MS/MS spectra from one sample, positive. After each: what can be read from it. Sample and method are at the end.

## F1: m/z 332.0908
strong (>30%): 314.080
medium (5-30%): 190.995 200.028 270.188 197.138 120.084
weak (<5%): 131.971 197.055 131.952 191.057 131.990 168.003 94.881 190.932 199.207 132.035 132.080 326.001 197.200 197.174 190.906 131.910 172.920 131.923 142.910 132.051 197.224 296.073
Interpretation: Neutral losses: H2O to 314.080. Tentative formulas, best first: C12H18N3O6S+ (46% of fragment height); C18H16F2NOS+ (57% of fragment height). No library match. Retention 1.5 min.

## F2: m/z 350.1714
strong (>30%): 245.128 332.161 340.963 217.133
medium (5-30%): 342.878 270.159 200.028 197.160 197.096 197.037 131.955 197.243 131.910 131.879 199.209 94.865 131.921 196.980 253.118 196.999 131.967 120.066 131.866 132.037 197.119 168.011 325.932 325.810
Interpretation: Neutral losses: H2O to 332.161. Formula: undetermined. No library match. Retention 4.5 min.

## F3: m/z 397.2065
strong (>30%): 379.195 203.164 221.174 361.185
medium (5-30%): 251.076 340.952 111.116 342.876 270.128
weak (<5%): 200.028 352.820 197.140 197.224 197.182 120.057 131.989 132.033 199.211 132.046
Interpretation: Likely formula C17H32O10 ([M+H]+, ion C17H33O10+). Retention 5.6 min.
Peaks: 379.195 C17H31O9+; 361.185 C17H29O8+; 251.076 C9H15O8+; 221.174 C11H25O4+; 203.164 C11H23O3+; 111.116 C8H15+

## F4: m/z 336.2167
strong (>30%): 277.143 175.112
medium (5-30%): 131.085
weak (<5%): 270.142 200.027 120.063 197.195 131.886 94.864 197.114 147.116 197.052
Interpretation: Ion formula probably C19H30NO4+. A better scan would help confirm this. Retention 7.5 min.
Peaks: 277.143 C16H21O4+; 175.112 C12H15O+; 131.085 C10H11+

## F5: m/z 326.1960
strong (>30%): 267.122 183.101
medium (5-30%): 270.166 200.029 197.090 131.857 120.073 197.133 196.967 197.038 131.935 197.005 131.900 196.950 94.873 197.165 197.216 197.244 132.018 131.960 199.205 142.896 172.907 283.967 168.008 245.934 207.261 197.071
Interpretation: Ion formula probably C17H28NO5+. Class: Fatty Acyls. Retention 7.5 min.
Peaks: 267.122 C14H19O5+; 183.101 C10H15O3+

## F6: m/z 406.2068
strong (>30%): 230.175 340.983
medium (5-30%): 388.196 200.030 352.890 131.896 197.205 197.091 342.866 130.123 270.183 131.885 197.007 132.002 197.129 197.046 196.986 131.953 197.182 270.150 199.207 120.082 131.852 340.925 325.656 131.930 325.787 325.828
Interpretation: Likely formula C18H31NO9 ([M+H]+, ion C18H32NO9+). Retention 7.6 min.

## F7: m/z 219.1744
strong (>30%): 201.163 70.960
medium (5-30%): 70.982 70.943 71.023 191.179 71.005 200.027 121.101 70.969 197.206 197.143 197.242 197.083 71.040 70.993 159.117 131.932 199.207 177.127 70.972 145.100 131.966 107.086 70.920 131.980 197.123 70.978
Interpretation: Ion formula C15H23O+; adduct and structure open. Some main peaks are unassigned, so the spectrum may be mixed. Retention 7.7 min.

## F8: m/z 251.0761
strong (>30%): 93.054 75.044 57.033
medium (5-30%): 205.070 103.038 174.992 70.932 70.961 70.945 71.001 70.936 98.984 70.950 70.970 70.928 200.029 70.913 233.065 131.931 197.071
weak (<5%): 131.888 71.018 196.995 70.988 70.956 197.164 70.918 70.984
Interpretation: Likely formula C9H14O8 ([M+H]+, ion C9H15O8+). Retention 8.1 min.
Peaks: 233.065 C9H13O7+; 205.070 C8H13O6+; 103.038 C4H7O3+; 93.054 C3H9O3+; 75.044 C3H7O2+; 57.033 C3H5O+

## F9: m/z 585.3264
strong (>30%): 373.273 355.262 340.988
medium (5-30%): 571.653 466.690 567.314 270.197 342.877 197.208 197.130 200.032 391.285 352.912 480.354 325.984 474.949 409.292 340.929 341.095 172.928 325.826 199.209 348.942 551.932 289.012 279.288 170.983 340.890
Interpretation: Tentatively Cholic acid glucuronide, CC(CCC(=O)O)C1CCC2C3C(O)CC4CC(OC5OC(C(=O)O)C(O)C(O)C5O)CCC4(C)C3CC(O)C12C or a related isomer (C30H48O11, [M+H]+). Class: Steroids and steroid derivatives. Retention 8.4 min.
Peaks: 567.314 C30H47O10+; 391.285 C24H39O4+; 373.273 C24H37O3+; 355.262 C24H35O2+; 270.197 C19H26O+•

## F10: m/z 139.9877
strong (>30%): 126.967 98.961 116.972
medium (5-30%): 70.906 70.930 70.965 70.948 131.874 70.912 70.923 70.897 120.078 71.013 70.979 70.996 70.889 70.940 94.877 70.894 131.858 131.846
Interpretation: Reads as inorganic or metal-containing ion. Retention 11.6 min.

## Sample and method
Organism: Homo sapiens
Instrument: LTQ Orbitrap
Method: positive ionization, DDA, LTQ Orbitrap
Time: 60 min
Treatment: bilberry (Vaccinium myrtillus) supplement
Material: urine
Dataset: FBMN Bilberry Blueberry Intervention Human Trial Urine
